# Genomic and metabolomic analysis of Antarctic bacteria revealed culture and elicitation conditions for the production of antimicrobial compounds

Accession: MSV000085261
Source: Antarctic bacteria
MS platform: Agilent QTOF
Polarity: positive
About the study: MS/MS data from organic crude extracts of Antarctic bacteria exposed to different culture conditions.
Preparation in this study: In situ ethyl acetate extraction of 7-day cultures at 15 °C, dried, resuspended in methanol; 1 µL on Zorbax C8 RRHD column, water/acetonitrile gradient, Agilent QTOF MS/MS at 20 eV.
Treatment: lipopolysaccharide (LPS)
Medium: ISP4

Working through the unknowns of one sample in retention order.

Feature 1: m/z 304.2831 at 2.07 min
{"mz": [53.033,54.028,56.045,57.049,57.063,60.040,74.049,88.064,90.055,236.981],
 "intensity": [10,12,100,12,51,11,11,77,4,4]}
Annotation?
Tentative composition C17H38NO3+. A better scan would help confirm this. Much of the strong signal is not assigned to this ion.

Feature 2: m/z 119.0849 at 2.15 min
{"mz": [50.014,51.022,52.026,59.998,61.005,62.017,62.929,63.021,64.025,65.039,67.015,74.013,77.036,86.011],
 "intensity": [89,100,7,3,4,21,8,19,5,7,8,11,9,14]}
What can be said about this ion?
Ion formula C9H11+; adduct and structure open. A better scan would help confirm this.
Peaks:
  65.039 C5H5+ loss of C4H6
  63.021 C5H3+ loss of C4H8
  51.022 C4H3+ loss of C5H8

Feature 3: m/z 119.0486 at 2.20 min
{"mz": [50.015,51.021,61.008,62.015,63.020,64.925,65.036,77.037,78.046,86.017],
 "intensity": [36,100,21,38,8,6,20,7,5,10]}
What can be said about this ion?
Ion formula C8H7O+; adduct and structure open. A better scan would help confirm this. Much of the strong signal is not assigned to this ion.

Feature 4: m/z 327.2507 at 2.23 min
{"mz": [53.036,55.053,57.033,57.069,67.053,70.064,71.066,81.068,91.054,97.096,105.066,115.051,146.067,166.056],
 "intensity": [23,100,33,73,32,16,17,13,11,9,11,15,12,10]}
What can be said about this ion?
Small ions: 70.064 C4H8N+, 57.069 C4H9+, 57.033 C3H5O+, 55.053 C4H7+. Often a marker: 70.064 (proline immonium); isomers are possible.

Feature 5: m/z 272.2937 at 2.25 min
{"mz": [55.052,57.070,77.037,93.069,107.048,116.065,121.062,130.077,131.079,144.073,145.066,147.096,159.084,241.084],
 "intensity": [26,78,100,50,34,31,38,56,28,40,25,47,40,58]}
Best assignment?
Tentative composition C17H38NO+. Much of the strong signal is not assigned to this ion.

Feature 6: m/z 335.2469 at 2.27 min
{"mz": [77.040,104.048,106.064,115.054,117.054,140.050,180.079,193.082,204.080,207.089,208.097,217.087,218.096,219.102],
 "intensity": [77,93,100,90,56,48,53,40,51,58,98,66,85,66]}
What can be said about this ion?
Tentative composition C23H31N2+.
Peaks:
  207.089 C14H11N2+
  180.079 C13H10N+
  140.050 C10H6N+
  115.054 C9H7+
  106.064 C7H8N+
  104.048 C7H6N+
  77.040 C6H5+
Candidates, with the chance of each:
  7% Emopamil, CC(C)C(C#N)(CCCN(C)CCc1ccccc1)c1ccccc1 as [M+H]+
  4% isopropamide, CC(C)[N+](C)(CCC(C(=N)[O-])(c1ccccc1)c1ccccc1)C(C)C as [M+H-H2O]+
  89% something else

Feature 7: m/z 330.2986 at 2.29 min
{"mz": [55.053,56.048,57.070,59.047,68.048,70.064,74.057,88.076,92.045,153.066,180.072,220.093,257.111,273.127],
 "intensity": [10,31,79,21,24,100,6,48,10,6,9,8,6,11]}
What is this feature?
C19H40NO3+; most likely C19H39NO3 as [M+H]+. No structure assigned.
Peaks:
  88.076 C4H10NO+
  70.064 C4H8N+
  68.048 C4H6N+
  57.070 C4H9+
  56.048 C3H6N+
  55.053 C4H7+

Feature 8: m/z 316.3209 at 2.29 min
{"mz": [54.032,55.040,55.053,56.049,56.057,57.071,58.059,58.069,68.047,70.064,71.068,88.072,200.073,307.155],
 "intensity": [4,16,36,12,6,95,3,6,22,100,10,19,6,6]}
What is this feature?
[M+H]+ of C19H41NO2; a weak lead is 2-[2-hydroxyethyl(pentadecyl)amino]ethanol, CCCCCCCCCCCCCCCN(CCO)CCO or something close to it. Class: Organonitrogen compounds.
Peaks:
  70.064 C4H8N+
  57.071 C4H9+
  56.049 C3H6N+
  55.053 C4H7+
Candidates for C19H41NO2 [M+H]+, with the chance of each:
  56% 2-[2-hydroxyethyl(pentadecyl)amino]ethanol, CCCCCCCCCCCCCCCN(CCO)CCO
  44% something else
